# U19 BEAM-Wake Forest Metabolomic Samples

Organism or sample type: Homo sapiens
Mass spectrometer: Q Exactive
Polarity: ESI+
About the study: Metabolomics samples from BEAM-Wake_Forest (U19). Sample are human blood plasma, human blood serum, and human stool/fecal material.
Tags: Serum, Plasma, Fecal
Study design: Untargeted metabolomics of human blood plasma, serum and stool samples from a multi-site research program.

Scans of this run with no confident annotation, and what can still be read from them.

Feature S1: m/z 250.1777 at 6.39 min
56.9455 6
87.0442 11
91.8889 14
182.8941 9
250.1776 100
Ion formula C13H25NNaO2+; adduct and structure open. This ion alone may not settle the call.

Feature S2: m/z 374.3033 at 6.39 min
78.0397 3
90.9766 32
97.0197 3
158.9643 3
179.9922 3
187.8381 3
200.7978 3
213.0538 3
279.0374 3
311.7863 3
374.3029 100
Ion formula C22H41NNaO2+; adduct and structure open. This ion alone may not settle the call.

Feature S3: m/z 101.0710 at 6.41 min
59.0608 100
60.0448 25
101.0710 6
Likely formula C4H8N2O ([M+H]+, ion C4H9N2O+). Confidence 0.80.
Candidates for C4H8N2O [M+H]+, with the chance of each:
N-(1-aminoethenyl)acetamide, C=C(N)NC(C)=O, p=19%
N-(methyliminomethyl)acetamide, CN=CNC(C)=O, p=7%
something else, p=74%
Peak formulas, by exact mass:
101.0710 = C4H9N2O+ precursor
60.0448 = C2H6NO+ (loss of C2H3N)
59.0608 = C2H7N2+ (loss of C2H2O)

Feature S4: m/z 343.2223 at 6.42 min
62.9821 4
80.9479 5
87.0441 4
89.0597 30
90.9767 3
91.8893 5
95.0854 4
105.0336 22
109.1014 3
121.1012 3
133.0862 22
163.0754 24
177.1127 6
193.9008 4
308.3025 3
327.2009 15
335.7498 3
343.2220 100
Fragments with one fitting formula: 133.0862 C6H13O3+, 121.1012 C9H13+, 109.1014 C8H13+, 95.0854 C7H11+, 89.0597 C4H9O2+, 87.0441 C4H7O2+. Often a marker: 133.0862 (polyethylene glycol unit), 89.0597 (polyethylene glycol unit); isomers are possible. Ranked ion formulas (unconfirmed): C17H31N2O5+ (score 0.37, explains 57%).

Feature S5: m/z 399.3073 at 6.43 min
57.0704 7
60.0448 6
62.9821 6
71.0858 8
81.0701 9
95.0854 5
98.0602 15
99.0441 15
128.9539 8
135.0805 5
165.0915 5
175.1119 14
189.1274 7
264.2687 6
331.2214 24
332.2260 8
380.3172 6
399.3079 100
Ion formula probably C21H44NaO5+. This ion alone may not settle the call.

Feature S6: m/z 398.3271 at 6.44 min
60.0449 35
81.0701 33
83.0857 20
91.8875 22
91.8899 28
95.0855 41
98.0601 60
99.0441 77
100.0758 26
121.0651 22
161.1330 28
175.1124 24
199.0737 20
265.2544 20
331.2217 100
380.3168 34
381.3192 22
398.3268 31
Ion formula probably C23H44NO4+. Confidence 0.57.
Peak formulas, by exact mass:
398.3268 = C23H44NO4+ precursor
380.3168 = C23H42NO3+ (loss of H2O)
175.1124 = C12H15O+
161.1330 = C12H17+
121.0651 = C8H9O+
100.0758 = C5H10NO+
99.0441 = C5H7O2+
98.0601 = C5H8NO+
95.0855 = C7H11+
83.0857 = C6H11+
81.0701 = C6H9+
60.0449 = C2H6NO+

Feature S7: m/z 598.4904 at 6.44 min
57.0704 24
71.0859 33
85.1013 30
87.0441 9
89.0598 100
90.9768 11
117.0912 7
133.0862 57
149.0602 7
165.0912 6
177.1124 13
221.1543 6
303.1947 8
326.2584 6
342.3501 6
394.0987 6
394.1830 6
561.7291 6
[M+NH4]+ of C31H64O9; a weak lead is CCCCCCCCCCCCCCCOCCOCCOCCOCCOCCOCCOCCOCCO or something close to it. Class: Organooxygen compounds. Confidence 0.61.
Candidates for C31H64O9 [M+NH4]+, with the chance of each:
CCCCCCCCCCCCCCCOCCOCCOCCOCCOCCOCCOCCOCCO, p=61%
something else, p=39%
Peak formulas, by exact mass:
221.1543 = C14H21O2+
165.0912 = C10H13O2+
149.0602 = C9H9O2+
117.0912 = C6H13O2+
87.0441 = C4H7O2+
85.1013 = C6H13+
71.0859 = C5H11+
57.0704 = C4H9+

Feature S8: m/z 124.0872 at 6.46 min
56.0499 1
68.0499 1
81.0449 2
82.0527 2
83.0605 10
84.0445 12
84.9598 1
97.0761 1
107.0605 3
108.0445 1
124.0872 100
Ion formula C6H10N3+; adduct and structure open. Confidence 0.96.
Peak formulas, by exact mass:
124.0872 = C6H10N3+ precursor
107.0605 = C6H7N2+ (loss of NH3)
97.0761 = C5H9N2+ (loss of HCN)
83.0605 = C4H7N2+ (loss of C2H3N)
81.0449 = C4H5N2+ (loss of C2H5N)
68.0499 = C4H6N+ (loss of C2H4N2)
56.0499 = C3H6N+ (loss of C3H4N2)

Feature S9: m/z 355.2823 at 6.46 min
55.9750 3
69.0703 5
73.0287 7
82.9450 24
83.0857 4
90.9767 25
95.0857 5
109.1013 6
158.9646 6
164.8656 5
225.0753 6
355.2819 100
Ion formula C19H40NaO4+; adduct and structure open. This ion alone may not settle the call.

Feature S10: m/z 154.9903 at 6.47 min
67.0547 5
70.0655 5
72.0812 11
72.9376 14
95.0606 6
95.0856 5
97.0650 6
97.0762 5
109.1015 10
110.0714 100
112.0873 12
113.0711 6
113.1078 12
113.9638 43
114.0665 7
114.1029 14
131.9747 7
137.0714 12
Reads as iron adduct ion (FeC4H7N2O+). This scan alone may not settle the call. Confidence 0.93.

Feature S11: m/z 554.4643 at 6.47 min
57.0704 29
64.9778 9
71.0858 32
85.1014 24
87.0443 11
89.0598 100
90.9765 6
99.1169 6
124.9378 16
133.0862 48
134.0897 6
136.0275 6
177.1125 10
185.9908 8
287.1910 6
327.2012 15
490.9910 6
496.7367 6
[M+NH4]+ of C29H60O8; a weak lead is CCCCCCCCCCCCCCCOCCOCCOCCOCCOCCOCCOCCO or something close to it. Class: Organooxygen compounds. Confidence 0.60.
Candidates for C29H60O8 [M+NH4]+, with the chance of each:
CCCCCCCCCCCCCCCOCCOCCOCCOCCOCCOCCOCCO, p=60%
something else, p=40%
Peak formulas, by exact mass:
327.2012 = C14H31O8+
99.1169 = C7H15+
87.0443 = C4H7O2+
85.1014 = C6H13+
71.0858 = C5H11+
57.0704 = C4H9+

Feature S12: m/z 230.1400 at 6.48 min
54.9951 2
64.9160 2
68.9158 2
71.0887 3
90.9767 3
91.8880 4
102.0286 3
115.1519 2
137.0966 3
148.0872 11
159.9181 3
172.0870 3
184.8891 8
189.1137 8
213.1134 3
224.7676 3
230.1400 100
Ion formula probably C12H16N5+.

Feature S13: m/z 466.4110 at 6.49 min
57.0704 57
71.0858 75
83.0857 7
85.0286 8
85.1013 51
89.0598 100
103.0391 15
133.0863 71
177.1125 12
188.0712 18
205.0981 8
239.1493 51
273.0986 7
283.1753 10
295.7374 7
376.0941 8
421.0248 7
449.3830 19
[M+NH4]+ of C25H52O6; a weak lead is CCCCCCCCCCCCCCCOCCOCCOCCOCCOCCO or something close to it. Class: Organooxygen compounds. Confidence 0.53.
Candidates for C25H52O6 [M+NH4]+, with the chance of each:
CCCCCCCCCCCCCCCOCCOCCOCCOCCOCCO, p=53%
something else, p=47%
Peak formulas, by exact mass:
449.3830 = C25H53O6+ (loss of NH3)
239.1493 = C10H23O6+
103.0391 = C4H7O3+
85.1013 = C6H13+
85.0286 = C4H5O2+
83.0857 = C6H11+
71.0858 = C5H11+
57.0704 = C4H9+

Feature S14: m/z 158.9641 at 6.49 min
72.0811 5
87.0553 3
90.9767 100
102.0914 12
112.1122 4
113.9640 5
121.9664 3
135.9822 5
Likely inorganic or metal-containing ion. This scan alone may not settle the call. Confidence 0.78.

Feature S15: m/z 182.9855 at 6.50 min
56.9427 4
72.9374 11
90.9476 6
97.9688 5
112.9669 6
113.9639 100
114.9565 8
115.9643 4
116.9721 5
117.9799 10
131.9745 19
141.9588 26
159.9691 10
Likely inorganic or metal-containing ion. Confidence 0.80.

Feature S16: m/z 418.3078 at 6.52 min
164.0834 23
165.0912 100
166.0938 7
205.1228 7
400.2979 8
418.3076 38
Ion formula probably C24H45KNO2+. This ion alone may not settle the call. Confidence 0.51.
Peak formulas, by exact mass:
418.3076 = C24H45KNO2+ precursor
400.2979 = C24H43KNO+ (loss of H2O)
165.0912 = C10H13O2+
164.0834 = C8H15KN+

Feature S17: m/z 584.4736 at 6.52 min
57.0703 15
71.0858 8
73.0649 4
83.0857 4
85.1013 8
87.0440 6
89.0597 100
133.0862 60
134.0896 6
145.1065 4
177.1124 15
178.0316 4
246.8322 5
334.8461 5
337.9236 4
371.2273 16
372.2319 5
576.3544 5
[M+NH4]+ of C30H62O9; a weak lead is CCCCCCCCCCCCCCOCCOCCOCCOCCOCCOCCOCCOCCO or something close to it. Class: Organooxygen compounds. Confidence 0.57.
Candidates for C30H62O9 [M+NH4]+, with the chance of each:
CCCCCCCCCCCCCCOCCOCCOCCOCCOCCOCCOCCOCCO, p=57%
something else, p=43%
Peak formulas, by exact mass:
371.2273 = C16H35O9+
177.1124 = C8H17O4+
133.0862 = C6H13O3+
89.0597 = C4H9O2+
87.0440 = C4H7O2+
85.1013 = C6H13+
71.0858 = C5H11+
57.0703 = C4H9+

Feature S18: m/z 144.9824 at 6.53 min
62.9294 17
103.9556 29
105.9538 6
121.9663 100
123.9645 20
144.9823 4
Likely inorganic or metal-containing ion. Confidence 0.80.

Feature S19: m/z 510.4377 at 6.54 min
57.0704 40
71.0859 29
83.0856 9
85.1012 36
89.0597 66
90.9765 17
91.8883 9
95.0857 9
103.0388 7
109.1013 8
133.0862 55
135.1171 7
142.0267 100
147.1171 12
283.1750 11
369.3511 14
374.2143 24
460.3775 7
Ion formula C27H60NO7+; adduct and structure open. Class: Organooxygen compounds. This scan alone may not settle the call. Confidence 0.92.
Peak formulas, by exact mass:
283.1750 = C12H27O7+
147.1171 = C11H15+
135.1171 = C10H15+
109.1013 = C8H13+
103.0388 = C4H7O3+
95.0857 = C7H11+
85.1012 = C6H13+
83.0856 = C6H11+
71.0859 = C5H11+
57.0704 = C4H9+

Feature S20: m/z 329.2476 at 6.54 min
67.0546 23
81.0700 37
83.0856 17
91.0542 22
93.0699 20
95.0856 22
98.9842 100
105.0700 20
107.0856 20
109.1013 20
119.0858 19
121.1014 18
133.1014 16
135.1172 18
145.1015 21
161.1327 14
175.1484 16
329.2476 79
Ion formula C22H33O2+; adduct and structure open. Class: Fatty Acyls. Confidence 1.00.
Peak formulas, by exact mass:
329.2476 = C22H33O2+ precursor
175.1484 = C13H19+
161.1327 = C12H17+
145.1015 = C11H13+
135.1172 = C10H15+
133.1014 = C10H13+
121.1014 = C9H13+
119.0858 = C9H11+
109.1013 = C8H13+
107.0856 = C8H11+
105.0700 = C8H9+
95.0856 = C7H11+
93.0699 = C7H9+
91.0542 = C7H7+
83.0856 = C6H11+
81.0700 = C6H9+
67.0546 = C5H7+

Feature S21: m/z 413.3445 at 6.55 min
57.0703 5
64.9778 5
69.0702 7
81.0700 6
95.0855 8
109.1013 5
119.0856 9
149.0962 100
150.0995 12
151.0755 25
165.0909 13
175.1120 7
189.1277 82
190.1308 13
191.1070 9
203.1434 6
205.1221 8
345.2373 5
Fragments with one fitting formula: 151.0755 C9H11O2+, 149.0962 C10H13O+, 119.0856 C9H11+, 109.1013 C8H13+, 95.0855 C7H11+, 81.0700 C6H9+, 69.0702 C5H9+.

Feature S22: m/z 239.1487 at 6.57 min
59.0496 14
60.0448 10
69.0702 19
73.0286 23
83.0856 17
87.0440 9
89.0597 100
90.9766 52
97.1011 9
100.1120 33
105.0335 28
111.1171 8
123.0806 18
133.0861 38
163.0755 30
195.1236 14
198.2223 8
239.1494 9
[M+H]+ of C10H22O6, probably pentaethylene glycol, OCCOCCOCCOCCOCCO. Confidence 0.83.
Candidates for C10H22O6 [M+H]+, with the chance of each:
pentaethylene glycol, OCCOCCOCCOCCOCCO, p=83%
something else, p=17%
Peak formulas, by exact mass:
239.1494 = C10H23O6+ precursor
195.1236 = C8H19O5+ (loss of C2H4O)
133.0861 = C6H13O3+ (piece *CCOCCOCCO)
123.0806 = C8H11O+
111.1171 = C8H15+
105.0335 = C7H5O+
97.1011 = C7H13+
89.0597 = C4H9O2+ (piece *CCOCCO)
87.0440 = C4H7O2+
83.0856 = C6H11+
73.0286 = C3H5O2+
69.0702 = C5H9+
59.0496 = C3H7O+

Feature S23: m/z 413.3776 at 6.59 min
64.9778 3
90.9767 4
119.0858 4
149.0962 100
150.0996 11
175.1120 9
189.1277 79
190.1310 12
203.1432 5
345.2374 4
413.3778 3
[M+H-H2O]+ of C29H50O2; a weak lead is alpha-Tocopherol, Cc1c(C)c2c(c(C)c1O)CCC(C)(CCCC(C)CCCC(C)CCCC(C)C)O2 or something close to it. Confidence 0.60.
Candidates, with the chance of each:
alpha-Tocopherol, Cc1c(C)c2c(c(C)c1O)CCC(C)(CCCC(C)CCCC(C)CCCC(C)C)O2 as [M+H-H2O]+, p=60%
2,5,7,8-tetramethyl-2-(4,8,12-trimethyltridecyl)chromene, Cc1cc(C)c2c(c1C)OC(C)(CCCC(C)CCCC(C)CCCC(C)C)C=C2 as [M+H]+ (in silico), p=4%
2-hexadecyl-2,5,7,8-tetramethyl-3,4-dihydrochromen-6-ol, CCCCCCCCCCCCCCCCC1(C)CCc2c(C)c(O)c(C)c(C)c2O1 as [M+H-H2O]+, p=3%
Cc1cc(C)c2c(c1C)OC(C)(CCCC(C)CCCC(C)CCCC(C)C)C(O)C2 as [M+H-H2O]+, p=3%
Cc1c(C)c2c(c(C)c1O)CC(C)(CCCC(C)CCCC(C)CCCC(C)C)OC2 as [M+H-H2O]+, p=3%
something else, p=27%
Peak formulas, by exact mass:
413.3778 = C29H49O+ precursor
203.1432 = C14H19O+
189.1277 = C13H17O+
175.1120 = C12H15O+
149.0962 = C10H13O+
119.0858 = C9H11+

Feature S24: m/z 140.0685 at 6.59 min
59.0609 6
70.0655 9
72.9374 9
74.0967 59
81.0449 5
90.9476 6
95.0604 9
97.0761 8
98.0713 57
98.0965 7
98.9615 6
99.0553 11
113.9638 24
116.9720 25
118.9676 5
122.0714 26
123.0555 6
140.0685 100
Fragments with one fitting formula: 99.0553 C4H7N2O+, 98.0713 C4H8N3+, 95.0604 C5H7N2+, 81.0449 C4H5N2+, 70.0655 C4H8N+, 59.0609 C2H7N2+.

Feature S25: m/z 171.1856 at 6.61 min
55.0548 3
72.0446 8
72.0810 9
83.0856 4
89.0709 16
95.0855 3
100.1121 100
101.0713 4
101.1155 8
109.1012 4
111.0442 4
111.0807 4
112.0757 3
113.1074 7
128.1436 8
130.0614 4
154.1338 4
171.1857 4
Likely formula C10H22N2 ([M+H]+, ion C10H23N2+). Confidence 0.87.
Peak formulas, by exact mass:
171.1857 = C10H23N2+ precursor
128.1436 = C8H18N+ (loss of C2H5N)
113.1074 = C6H13N2+ (loss of C4H10)
100.1121 = C6H14N+ (loss of C4H9N)
72.0810 = C4H10N+ (loss of C6H13N)
